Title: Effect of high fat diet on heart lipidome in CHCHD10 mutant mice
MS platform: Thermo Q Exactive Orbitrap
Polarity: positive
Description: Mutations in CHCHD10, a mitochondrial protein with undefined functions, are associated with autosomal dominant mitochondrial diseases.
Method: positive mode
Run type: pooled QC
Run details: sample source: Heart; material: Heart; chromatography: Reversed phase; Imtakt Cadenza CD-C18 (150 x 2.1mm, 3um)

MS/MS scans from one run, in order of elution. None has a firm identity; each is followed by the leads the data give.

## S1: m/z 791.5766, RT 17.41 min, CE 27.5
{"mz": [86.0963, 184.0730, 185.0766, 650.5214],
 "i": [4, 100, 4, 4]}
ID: Likely the lipid PC O-38:7 (C46H80NO7P, [M+H]+). The selected precursor is its M+1 isotope peak. Confidence 0.87.

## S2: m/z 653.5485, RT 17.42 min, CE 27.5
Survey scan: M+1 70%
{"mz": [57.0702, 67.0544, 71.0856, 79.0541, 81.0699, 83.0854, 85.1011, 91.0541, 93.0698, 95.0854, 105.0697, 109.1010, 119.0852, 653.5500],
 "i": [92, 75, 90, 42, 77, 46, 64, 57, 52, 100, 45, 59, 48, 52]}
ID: Ion C43H73O4+, likely [M+H-H2O]+ of C43H74O5; structure open. Class: Glycerolipids. Confidence 0.88.
Fragment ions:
- m/z 653.5500 precursor
- m/z 119.0852 C9H11+
- m/z 109.1010 C8H13+
- m/z 105.0697 C8H9+
- m/z 95.0854 C7H11+
- m/z 93.0698 C7H9+
- m/z 91.0541 C7H7+
- m/z 85.1011 C6H13+
- m/z 83.0854 C6H11+
- m/z 81.0699 C6H9+
- m/z 79.0541 C6H7+
- m/z 71.0856 C5H11+
- m/z 67.0544 C5H7+
- m/z 57.0702 C4H9+

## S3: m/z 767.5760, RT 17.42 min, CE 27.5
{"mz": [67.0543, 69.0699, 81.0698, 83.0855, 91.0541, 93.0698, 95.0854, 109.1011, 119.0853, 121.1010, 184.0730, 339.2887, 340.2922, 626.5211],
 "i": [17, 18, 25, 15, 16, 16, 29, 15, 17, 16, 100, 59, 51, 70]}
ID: Ion formula C44H81NO7P+; adduct and structure open. Class: Glycerophospholipids. The selected precursor is its M+1 isotope peak. Confidence 0.96. The spectrum may be mixed.

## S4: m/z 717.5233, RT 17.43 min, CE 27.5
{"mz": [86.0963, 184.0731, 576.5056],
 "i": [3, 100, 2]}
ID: Ion formula C39H75NO8P+; adduct and structure open. Class: Glycerophospholipids. The selected precursor is its M+1 isotope peak. Confidence 0.95. The spectrum may be mixed.

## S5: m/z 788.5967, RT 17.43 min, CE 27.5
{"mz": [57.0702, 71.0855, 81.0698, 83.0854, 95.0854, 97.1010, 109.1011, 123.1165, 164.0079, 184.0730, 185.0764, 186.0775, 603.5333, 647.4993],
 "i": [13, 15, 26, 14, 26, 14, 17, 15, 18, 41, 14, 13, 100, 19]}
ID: Low-mass fragments fit 123.1165 C9H15+, 109.1011 C8H13+, 97.1010 C7H13+, 95.0854 C7H11+, 83.0854 C6H11+, 81.0698 C6H9+, 71.0855 C5H11+, 57.0702 C4H9+. No formula scored well. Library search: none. The spectrum may be mixed.

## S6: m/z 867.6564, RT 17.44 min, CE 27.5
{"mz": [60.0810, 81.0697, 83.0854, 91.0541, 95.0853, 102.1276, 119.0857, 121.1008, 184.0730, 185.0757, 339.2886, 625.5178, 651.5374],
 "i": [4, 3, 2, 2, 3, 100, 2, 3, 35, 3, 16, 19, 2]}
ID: Ion formula probably C49H92N2O8P+. Confidence 0.54.
Ranked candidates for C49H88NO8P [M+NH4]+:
- CCCCCC=CCC=CCC=CCC=CCCCC(=O)OCC(COP(=O)(O)OCCN(C)C)OC(=O)CCCCCCCCCCCC=CCCCCCCCC, p=0.17
- CCCCCC=CCC=CCC=CCC=CCCCC(=O)OC(COC(=O)CCCCCCCCCCCC=CCCCCCCCC)COP(=O)(O)OCCN(C)C, p=0.06
- something else, p=0.77
Fragment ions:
- m/z 339.2886 C21H39O3+
- m/z 102.1276 C6H16N+

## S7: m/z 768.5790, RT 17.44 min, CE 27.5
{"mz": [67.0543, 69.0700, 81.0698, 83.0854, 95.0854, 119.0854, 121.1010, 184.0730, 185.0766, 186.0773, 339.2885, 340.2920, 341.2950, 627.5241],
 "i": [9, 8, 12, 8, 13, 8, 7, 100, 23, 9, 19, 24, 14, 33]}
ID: Ion formula probably C44H81NO7P+. The selected precursor is its M+2 isotope peak. Confidence 0.63. The spectrum may be mixed.

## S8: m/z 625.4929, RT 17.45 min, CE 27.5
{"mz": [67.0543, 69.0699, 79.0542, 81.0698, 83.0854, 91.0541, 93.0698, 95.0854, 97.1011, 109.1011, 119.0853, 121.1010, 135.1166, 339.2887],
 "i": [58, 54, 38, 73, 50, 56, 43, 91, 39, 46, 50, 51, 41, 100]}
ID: Low-mass fragments fit 135.1166 C10H15+, 121.1010 C9H13+, 119.0853 C9H11+, 109.1011 C8H13+, 97.1011 C7H13+, 95.0854 C7H11+, 93.0698 C7H9+, 91.0541 C7H7+, 83.0854 C6H11+, 81.0698 C6H9+, 79.0542 C6H7+, 69.0699 C5H9+, 67.0543 C5H7+. Commonly read as 91.0541 (benzyl or tropylium), though other structures fit. No formula scored well. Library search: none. The spectrum may be mixed.

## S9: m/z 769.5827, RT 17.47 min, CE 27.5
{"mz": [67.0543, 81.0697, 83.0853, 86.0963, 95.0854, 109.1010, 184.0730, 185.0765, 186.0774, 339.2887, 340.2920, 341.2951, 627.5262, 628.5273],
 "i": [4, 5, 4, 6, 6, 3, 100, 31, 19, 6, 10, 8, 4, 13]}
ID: Low-mass fragments fit 95.0854 C7H11+, 86.0963 C5H12N+, 81.0697 C6H9+. No formula scored well. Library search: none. The spectrum may be mixed.

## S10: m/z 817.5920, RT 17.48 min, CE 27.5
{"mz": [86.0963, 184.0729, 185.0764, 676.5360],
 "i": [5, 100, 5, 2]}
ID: Likely the lipid PC O-40:8 (C48H82NO7P, [M+H]+). The selected precursor is its M+1 isotope peak. Confidence 0.87.

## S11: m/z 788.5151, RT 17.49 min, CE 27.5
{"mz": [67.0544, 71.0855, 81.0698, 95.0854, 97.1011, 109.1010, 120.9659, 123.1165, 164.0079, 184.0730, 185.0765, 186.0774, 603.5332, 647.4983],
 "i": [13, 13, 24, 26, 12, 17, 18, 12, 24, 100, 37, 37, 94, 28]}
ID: Low-mass fragments fit 123.1165 C9H15+, 109.1010 C8H13+, 97.1011 C7H13+, 95.0854 C7H11+, 81.0698 C6H9+, 71.0855 C5H11+, 67.0544 C5H7+. No formula scored well. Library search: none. The spectrum may be mixed.

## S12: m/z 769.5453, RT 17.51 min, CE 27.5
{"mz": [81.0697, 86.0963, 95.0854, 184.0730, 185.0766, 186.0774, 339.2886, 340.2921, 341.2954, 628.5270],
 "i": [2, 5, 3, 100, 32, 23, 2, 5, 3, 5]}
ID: Ion formula probably C42H78N2O8P+. A better scan would help confirm this. Confidence 0.69. The spectrum may be mixed.
Fragment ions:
- m/z 86.0963 C5H12N+

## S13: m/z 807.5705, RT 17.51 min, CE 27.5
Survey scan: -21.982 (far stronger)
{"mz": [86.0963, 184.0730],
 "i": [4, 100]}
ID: Likely the lipid PC 38:6 (C46H80NO8P, [M+H]+). The selected precursor is its M+1 isotope peak. Confidence 0.88.

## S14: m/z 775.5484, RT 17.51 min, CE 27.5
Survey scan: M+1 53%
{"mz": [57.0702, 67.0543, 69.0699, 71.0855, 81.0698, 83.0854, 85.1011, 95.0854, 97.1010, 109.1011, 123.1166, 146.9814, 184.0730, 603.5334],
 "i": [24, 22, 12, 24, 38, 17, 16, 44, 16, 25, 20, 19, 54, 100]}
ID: Low-mass fragments fit 123.1166 C9H15+, 109.1011 C8H13+, 97.1010 C7H13+, 95.0854 C7H11+, 85.1011 C6H13+, 83.0854 C6H11+, 81.0698 C6H9+, 71.0855 C5H11+, 69.0699 C5H9+, 67.0543 C5H7+, 57.0702 C4H9+. No formula scored well. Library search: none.

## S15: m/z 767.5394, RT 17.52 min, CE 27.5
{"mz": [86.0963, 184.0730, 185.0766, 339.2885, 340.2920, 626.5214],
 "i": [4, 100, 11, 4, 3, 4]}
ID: Ion formula C43H77NO8P+; adduct and structure open. Class: Glycerophospholipids. The selected precursor is its M+1 isotope peak. Confidence 0.95. The spectrum may be mixed.

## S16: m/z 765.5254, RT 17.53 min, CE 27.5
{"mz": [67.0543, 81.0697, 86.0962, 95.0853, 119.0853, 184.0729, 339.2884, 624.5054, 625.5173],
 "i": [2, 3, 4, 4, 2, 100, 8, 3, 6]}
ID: Likely the lipid PE 38:6 (C43H74NO8P, [M+H]+). The selected precursor is its M+1 isotope peak. Confidence 0.90.

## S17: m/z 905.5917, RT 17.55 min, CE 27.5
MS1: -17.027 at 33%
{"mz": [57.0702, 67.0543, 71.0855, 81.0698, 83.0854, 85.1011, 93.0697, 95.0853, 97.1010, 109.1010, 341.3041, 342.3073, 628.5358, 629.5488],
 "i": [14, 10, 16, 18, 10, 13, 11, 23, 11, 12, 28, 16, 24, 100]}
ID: Low-mass fragments fit 109.1010 C8H13+, 97.1010 C7H13+, 95.0853 C7H11+, 93.0697 C7H9+, 85.1011 C6H13+, 83.0854 C6H11+, 81.0698 C6H9+, 71.0855 C5H11+, 67.0543 C5H7+, 57.0702 C4H9+. No formula scored well. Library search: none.

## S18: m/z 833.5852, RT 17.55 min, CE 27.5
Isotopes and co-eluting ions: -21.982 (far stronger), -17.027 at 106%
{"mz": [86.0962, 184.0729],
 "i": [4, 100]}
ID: [M+H]+ of PC 40:7, C48H82NO8P. The selected precursor is its M+1 isotope peak. Confidence 0.92.

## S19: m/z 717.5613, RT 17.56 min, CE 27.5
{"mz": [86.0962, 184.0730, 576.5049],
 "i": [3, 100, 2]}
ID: Likely the lipid PC O-32:2 (C40H78NO7P, [M+H]+). The selected precursor is its M+1 isotope peak. Confidence 0.84. The spectrum may be mixed.

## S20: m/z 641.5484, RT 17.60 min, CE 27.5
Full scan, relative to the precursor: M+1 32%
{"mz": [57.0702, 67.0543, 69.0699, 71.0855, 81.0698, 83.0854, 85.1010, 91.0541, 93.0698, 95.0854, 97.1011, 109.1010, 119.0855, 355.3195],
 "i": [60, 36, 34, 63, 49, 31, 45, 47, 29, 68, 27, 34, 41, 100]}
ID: Ion formula probably C42H73O4+.
Fragment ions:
- m/z 355.3195 C22H43O3+
- m/z 119.0855 C9H11+
- m/z 109.1010 C8H13+
- m/z 97.1011 C7H13+
- m/z 95.0854 C7H11+
- m/z 93.0698 C7H9+
- m/z 91.0541 C7H7+
- m/z 85.1010 C6H13+
- m/z 83.0854 C6H11+
- m/z 81.0698 C6H9+
- m/z 71.0855 C5H11+
- m/z 69.0699 C5H9+
- m/z 67.0543 C5H7+
- m/z 57.0702 C4H9+

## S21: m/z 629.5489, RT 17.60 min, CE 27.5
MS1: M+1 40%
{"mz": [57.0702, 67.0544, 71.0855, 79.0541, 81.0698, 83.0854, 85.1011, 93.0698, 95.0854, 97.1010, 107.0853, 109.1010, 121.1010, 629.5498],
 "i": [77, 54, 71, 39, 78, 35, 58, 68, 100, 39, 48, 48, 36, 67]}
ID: Ion formula probably C41H73O4+. Confidence 0.74.
Fragment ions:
- m/z 629.5498 precursor
- m/z 121.1010 C9H13+
- m/z 109.1010 C8H13+
- m/z 107.0853 C8H11+
- m/z 97.1010 C7H13+
- m/z 95.0854 C7H11+
- m/z 93.0698 C7H9+
- m/z 85.1011 C6H13+
- m/z 83.0854 C6H11+
- m/z 81.0698 C6H9+
- m/z 79.0541 C6H7+
- m/z 71.0855 C5H11+
- m/z 67.0544 C5H7+
- m/z 57.0702 C4H9+

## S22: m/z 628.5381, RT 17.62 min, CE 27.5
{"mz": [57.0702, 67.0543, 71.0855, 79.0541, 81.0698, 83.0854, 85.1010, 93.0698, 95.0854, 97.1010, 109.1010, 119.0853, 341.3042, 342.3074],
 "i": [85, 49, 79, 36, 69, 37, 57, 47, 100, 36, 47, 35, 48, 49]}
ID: Low-mass fragments fit 119.0853 C9H11+, 109.1010 C8H13+, 97.1010 C7H13+, 95.0854 C7H11+, 93.0698 C7H9+, 85.1010 C6H13+, 83.0854 C6H11+, 81.0698 C6H9+, 79.0541 C6H7+, 71.0855 C5H11+, 67.0543 C5H7+, 57.0702 C4H9+. No formula scored well. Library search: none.

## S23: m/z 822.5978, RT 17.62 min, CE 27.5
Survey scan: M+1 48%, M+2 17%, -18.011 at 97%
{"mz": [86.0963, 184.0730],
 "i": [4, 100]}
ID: Ion C47H85NO8P+, likely [M+H]+ of C47H84NO8P; structure open. Class: Glycerophospholipids. Confidence 0.90.

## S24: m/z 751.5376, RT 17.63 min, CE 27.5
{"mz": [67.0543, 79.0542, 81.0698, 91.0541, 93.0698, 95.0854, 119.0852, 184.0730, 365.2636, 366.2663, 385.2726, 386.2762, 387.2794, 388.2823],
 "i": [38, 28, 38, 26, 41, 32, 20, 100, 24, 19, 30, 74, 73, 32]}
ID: Ion formula probably C42H76N2O7P+. Another ion of the same compound would help confirm this. Confidence 0.63.
Fragment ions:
- m/z 385.2726 C25H37O3+
- m/z 119.0852 C9H11+
- m/z 95.0854 C7H11+
- m/z 93.0698 C7H9+
- m/z 91.0541 C7H7+
- m/z 81.0698 C6H9+
- m/z 79.0542 C6H7+
- m/z 67.0543 C5H7+

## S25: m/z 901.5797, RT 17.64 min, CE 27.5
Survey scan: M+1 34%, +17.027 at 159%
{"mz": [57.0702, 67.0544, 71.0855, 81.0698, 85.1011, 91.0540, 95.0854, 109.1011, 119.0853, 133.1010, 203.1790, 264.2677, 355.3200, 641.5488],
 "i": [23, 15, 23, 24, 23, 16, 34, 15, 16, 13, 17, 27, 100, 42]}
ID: Low-mass fragments fit 133.1010 C10H13+, 119.0853 C9H11+, 109.1011 C8H13+, 95.0854 C7H11+, 91.0540 C7H7+, 85.1011 C6H13+, 81.0698 C6H9+, 71.0855 C5H11+, 67.0544 C5H7+, 57.0702 C4H9+. Commonly read as 91.0540 (benzyl or tropylium), though other structures fit. No formula scored well. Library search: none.

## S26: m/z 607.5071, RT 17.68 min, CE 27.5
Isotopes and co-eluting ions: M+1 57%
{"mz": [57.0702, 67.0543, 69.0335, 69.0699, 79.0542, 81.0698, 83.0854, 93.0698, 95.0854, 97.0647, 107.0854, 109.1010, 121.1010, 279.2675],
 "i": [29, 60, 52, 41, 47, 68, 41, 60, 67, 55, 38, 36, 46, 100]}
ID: Ion formula probably C41H67O3+.
Fragment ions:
- m/z 279.2675 C19H35O+
- m/z 121.1010 C9H13+
- m/z 109.1010 C8H13+
- m/z 107.0854 C8H11+
- m/z 97.0647 C6H9O+
- m/z 95.0854 C7H11+
- m/z 93.0698 C7H9+
- m/z 83.0854 C6H11+
- m/z 81.0698 C6H9+
- m/z 79.0542 C6H7+
- m/z 69.0699 C5H9+
- m/z 69.0335 C4H5O+
- m/z 67.0543 C5H7+
- m/z 57.0702 C4H9+

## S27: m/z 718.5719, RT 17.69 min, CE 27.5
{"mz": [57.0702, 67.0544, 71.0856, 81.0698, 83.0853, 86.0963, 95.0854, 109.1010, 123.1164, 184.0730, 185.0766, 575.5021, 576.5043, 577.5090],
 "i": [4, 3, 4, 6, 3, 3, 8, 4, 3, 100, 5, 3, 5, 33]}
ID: Ion formula probably C40H81NO7P+. Class: Glycerophospholipids. Confidence 0.81. The spectrum may be mixed.
Fragment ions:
- m/z 95.0854 C7H11+
- m/z 81.0698 C6H9+
- m/z 57.0702 C4H9+

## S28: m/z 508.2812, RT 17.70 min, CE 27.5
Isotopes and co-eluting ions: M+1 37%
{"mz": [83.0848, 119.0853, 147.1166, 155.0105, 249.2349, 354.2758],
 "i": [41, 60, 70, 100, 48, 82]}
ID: Ion formula probably C27H43NO6P+. Confidence 0.55.
Ranked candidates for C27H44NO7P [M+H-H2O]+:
- GP-NAE 22:6, CCC=CCC=CCC=CCC=CCC=CCC=CCCC(=O)NCCOP(=O)(O)OCC(O)CO, p=0.43
- something else, p=0.57
Fragment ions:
- m/z 155.0105 C3H8O5P+
- m/z 147.1166 C11H15+
- m/z 119.0853 C9H11+
- m/z 83.0848 C6H11+

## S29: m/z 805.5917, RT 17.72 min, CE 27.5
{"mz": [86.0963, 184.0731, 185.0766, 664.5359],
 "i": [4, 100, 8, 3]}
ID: Ion formula probably C47H83NO7P+.
